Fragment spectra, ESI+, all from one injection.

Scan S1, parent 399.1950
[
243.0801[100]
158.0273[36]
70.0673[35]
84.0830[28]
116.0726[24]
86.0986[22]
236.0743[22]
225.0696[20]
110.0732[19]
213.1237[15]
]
No confident formula. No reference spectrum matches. Observed at 9.0 min.

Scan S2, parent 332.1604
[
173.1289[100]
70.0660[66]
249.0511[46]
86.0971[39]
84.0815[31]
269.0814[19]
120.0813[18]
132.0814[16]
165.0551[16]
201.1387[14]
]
Ion formula probably C17H22N3O4+. Observed at 9.0 min.
Fragment ions: 70.0660 = C4H8N+ | 84.0815 = C5H10N+ | 86.0971 = C5H12N+ | 120.0813 = C8H10N+ | 132.0814 = C9H10N+ | 165.0551 = C9H9O3+ | 173.1289 = C8H17N2O2+ | 201.1387 = C13H17N2+

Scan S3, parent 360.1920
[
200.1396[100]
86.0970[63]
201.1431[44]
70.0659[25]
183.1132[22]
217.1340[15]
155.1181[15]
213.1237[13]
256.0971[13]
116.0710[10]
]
[M+H]+ of C19H25N3O4; a weak lead is Pro-Phe-Pro, O=C(NC(Cc1ccccc1)C(=O)N1CCCC1C(=O)O)C1CCCN1 or something close to it. Observed at 9.0 min.
Fragment ions: 70.0659 = C4H8N+ | 86.0970 = C5H12N+ | 116.0710 = C5H10NO2+ | 155.1181 = C8H15N2O+ | 183.1132 = C9H15N2O2+ | 200.1396 = C9H18N3O2+ | 213.1237 = C10H17N2O3+ | 217.1340 = C13H17N2O+ | 256.0971 = C15H14NO3+

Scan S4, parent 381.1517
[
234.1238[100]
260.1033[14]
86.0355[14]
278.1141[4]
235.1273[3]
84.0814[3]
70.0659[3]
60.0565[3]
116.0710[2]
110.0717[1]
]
No confident formula. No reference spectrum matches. Observed at 9.0 min.

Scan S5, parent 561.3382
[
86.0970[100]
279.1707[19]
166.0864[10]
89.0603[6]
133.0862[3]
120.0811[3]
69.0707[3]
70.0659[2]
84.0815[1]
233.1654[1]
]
Small ions: 89.0603 C4H9O2+, 86.0970 C5H12N+. Ranked ion formulas (unconfirmed): C27H49N2O10+ (score 0.31, explains 96%). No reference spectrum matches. Observed at 9.0 min.

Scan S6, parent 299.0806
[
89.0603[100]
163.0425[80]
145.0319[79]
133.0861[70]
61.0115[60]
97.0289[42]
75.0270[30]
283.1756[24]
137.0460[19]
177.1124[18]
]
[M+H]+ of C11H14N4O4S; best candidate, uncertain: 5'-Methylthioinosine, CSCC1OC(n2cnc3c(=O)[nH]cnc32)C(O)C1O. Likely class: 5'-deoxyribonucleosides. Observed at 9.0 min.
Structure candidates for C11H14N4O4S [M+H]+, most likely first: 5'-Methylthioinosine, CSCC1OC(n2cnc3c(=O)[nH]cnc32)C(O)C1O 0.52 | CSC1OC(Cn2cnc3c(=O)[nH]cnc32)C(O)C1O 0.05 | other 0.43
Fragment ions: 61.0115 = C2H5S+ | 75.0270 = C3H7S+ | 89.0603 = C4H9O2+ | 97.0289 = C5H5O2+ | 137.0460 = C5H5N4O+ | 145.0319 = C6H9O2S+ | 163.0425 = C6H11O3S+

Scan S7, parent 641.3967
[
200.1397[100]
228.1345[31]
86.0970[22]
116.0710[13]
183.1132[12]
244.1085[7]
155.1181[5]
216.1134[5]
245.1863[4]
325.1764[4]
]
Small ions: 116.0710 C5H10NO2+, 86.0970 C5H12N+. No confident formula. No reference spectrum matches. Observed at 9.1 min.

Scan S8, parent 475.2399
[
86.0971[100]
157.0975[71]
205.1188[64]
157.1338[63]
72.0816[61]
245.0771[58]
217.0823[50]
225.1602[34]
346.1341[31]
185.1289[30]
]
C20H35N4O9+; most likely C20H34N4O9 as [M+H]+. No structure assigned. A better scan would help confirm this. Observed at 9.1 min.
Fragment ions: 72.0816 = C4H10N+ | 86.0971 = C5H12N+ | 157.0975 = C7H13N2O2+ | 157.1338 = C8H17N2O+ | 185.1289 = C9H17N2O2+ | 205.1188 = C8H17N2O4+ | 217.0823 = C8H13N2O5+ | 225.1602 = C12H21N2O2+ | 245.0771 = C9H13N2O6+

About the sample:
Sample origin: Mus musculus
Mass spectrometer: Q-Exactive
Study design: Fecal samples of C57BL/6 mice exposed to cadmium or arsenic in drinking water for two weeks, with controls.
Time: 2 weeks exposure
Material: feces
Method: nanoLC Q-Exactive positive DDA
Medium: drinking water
Strain: C57BL/6
Dataset: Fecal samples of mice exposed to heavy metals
